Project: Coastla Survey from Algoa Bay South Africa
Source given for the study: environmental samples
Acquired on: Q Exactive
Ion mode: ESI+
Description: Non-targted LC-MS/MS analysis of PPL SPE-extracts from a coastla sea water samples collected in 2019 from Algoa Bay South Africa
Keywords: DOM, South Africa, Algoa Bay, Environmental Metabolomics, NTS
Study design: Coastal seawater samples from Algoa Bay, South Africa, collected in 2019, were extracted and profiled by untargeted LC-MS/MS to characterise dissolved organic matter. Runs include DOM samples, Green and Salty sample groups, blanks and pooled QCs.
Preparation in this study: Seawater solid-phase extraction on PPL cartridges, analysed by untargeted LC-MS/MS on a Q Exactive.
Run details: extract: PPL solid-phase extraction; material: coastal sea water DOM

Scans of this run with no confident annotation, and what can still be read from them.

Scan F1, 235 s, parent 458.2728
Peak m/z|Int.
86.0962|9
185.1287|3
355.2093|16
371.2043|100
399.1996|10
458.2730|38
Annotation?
Losses from the precursor: C3H9N to 399.1996. Fragments with one fitting formula: 86.0962 C5H12N+.

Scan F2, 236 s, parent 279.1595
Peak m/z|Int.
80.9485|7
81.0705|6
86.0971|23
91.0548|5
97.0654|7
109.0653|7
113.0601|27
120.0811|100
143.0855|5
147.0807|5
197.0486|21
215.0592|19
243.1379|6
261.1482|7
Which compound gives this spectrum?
Fragments with one fitting formula: 143.0855 C11H11+, 120.0811 C8H10N+, 113.0601 C6H9O2+, 109.0653 C7H9O+, 97.0654 C6H9O+, 91.0548 C7H7+, 86.0971 C5H12N+, 81.0705 C6H9+. Often a marker: 120.0811 (phenylalanine immonium), 86.0971 (leucine or isoleucine immonium); isomers are possible.

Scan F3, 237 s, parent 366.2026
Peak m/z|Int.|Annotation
80.9484|9|
86.0973|16|C5H12N+
120.0810|24|C8H10N+
128.1072|49|C7H14NO+
132.1021|11|C6H14NO2+
136.0758|100|C8H10NO+
155.1182|8|C8H15N2O+
166.0865|31|C9H12NO2+
173.1287|89|C8H17N2O2+
201.1235|47|C9H17N2O3+
203.1391|10|C9H19N2O3+
207.1130|54|C11H15N2O2+
235.1073|23|C12H15N2O3+
267.1339|32|C13H19N2O4+ loss of C5H9NO
What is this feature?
C18H28N3O5+; most likely C18H27N3O5 as [M+H]+. No structure assigned. A better scan would help confirm this.
Ranked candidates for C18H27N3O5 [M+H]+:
  Val-Thr-Phe, CC(C)C(N)C(=O)NC(C(=O)NC(Cc1ccccc1)C(=O)O)C(C)O (32%)
  something else (68%)

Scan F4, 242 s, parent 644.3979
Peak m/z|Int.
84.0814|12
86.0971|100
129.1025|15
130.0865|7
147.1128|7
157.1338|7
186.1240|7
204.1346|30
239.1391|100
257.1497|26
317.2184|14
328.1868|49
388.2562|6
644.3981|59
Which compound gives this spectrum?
Fragments with one fitting formula: 157.1338 C8H17N2O+, 147.1128 C6H15N2O2+, 130.0865 C6H12NO2+, 129.1025 C6H13N2O+, 86.0971 C5H12N+, 84.0814 C5H10N+. Often a marker: 86.0971 (leucine or isoleucine immonium); isomers are possible.

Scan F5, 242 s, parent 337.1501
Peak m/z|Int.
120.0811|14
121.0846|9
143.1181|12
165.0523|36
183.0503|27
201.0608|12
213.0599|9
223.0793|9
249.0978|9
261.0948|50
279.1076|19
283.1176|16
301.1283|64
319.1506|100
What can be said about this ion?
Losses from the precursor: 2 H2O to 301.1283. Fragments with one fitting formula: 143.1181 C7H15N2O+, 120.0811 C8H10N+.

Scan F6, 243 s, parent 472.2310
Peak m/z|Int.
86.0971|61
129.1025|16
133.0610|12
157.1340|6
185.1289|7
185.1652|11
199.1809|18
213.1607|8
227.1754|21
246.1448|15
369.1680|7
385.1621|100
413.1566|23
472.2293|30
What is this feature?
Fragments with one fitting formula: 157.1340 C8H17N2O+, 129.1025 C6H13N2O+, 86.0971 C5H12N+. Often a marker: 86.0971 (leucine or isoleucine immonium); isomers are possible.

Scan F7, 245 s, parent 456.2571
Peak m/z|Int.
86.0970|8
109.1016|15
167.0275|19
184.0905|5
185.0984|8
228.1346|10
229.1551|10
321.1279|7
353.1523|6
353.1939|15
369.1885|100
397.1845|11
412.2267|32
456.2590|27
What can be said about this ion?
Losses from the precursor: C3H9N to 397.1845. Fragments with one fitting formula: 109.1016 C8H13+, 86.0970 C5H12N+.

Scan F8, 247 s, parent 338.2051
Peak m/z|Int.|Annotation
112.0374|3|C3H7NNaO2+
120.0810|4|C8H10N+
154.0840|14|C6H13NNaO2+
164.0684|4|C7H11NNaO2+
165.0526|2|C7H10NaO3+
183.0505|3|
184.0525|4|
202.0632|2|
225.1210|52|C9H18N2NaO3+
262.0968|6|
280.1108|3|
302.1302|12|
320.1446|11|
338.2054|100|precursor
Annotation?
C15H29N3NaO4+; most likely C15H29N3O4 as [M+Na]+. No structure assigned.

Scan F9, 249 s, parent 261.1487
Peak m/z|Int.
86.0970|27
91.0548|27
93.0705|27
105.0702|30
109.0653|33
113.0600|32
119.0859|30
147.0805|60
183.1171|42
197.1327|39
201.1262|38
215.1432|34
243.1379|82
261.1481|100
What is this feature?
Losses from the precursor: H2O to 243.1379, CH2O2 to 215.1432, CH2O2 + H2O to 197.1327. Fragments with one fitting formula: 119.0859 C9H11+, 113.0600 C6H9O2+, 109.0653 C7H9O+, 105.0702 C8H9+, 93.0705 C7H9+, 91.0548 C7H7+, 86.0970 C5H12N+. Often a marker: 91.0548 (benzyl or tropylium), 86.0970 (leucine or isoleucine immonium); isomers are possible.

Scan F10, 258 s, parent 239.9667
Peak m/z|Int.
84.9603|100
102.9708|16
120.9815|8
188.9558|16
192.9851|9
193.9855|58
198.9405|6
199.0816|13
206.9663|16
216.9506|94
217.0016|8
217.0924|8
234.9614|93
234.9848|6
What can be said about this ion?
Reads as inorganic or metal-containing ion.

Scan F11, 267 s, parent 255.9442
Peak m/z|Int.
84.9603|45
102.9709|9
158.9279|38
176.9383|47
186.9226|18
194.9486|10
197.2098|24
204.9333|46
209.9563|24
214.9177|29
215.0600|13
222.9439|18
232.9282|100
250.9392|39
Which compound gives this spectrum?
Reads as inorganic or metal-containing ion.

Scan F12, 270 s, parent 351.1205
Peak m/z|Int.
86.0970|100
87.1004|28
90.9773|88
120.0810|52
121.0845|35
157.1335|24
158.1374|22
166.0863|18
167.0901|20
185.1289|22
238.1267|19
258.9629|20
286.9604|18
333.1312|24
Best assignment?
Fragments with one fitting formula: 157.1335 C8H17N2O+, 120.0810 C8H10N+, 86.0970 C5H12N+. Often a marker: 120.0810 (phenylalanine immonium), 86.0970 (leucine or isoleucine immonium); isomers are possible.

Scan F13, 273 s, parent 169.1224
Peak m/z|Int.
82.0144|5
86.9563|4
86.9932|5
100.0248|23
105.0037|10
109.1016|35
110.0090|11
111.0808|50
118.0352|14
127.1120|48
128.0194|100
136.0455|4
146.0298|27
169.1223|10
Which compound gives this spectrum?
C10H17O2+; most likely C10H16O2 as [M+H]+. No structure assigned. Some main peaks are unassigned, so the spectrum may be mixed.

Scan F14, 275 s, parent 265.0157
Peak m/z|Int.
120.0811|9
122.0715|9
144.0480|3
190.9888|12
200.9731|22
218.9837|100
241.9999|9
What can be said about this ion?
Reads as metal adduct ion.

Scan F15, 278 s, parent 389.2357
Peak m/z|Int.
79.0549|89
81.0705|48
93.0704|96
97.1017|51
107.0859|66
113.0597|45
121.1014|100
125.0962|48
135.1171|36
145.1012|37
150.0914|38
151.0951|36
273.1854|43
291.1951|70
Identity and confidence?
Fragments with one fitting formula: 150.0914 C9H12NO+, 145.1012 C11H13+, 135.1171 C10H15+, 125.0962 C8H13O+, 121.1014 C9H13+, 113.0597 C6H9O2+, 107.0859 C8H11+, 97.1017 C7H13+, 93.0704 C7H9+, 81.0705 C6H9+, 79.0549 C6H7+.
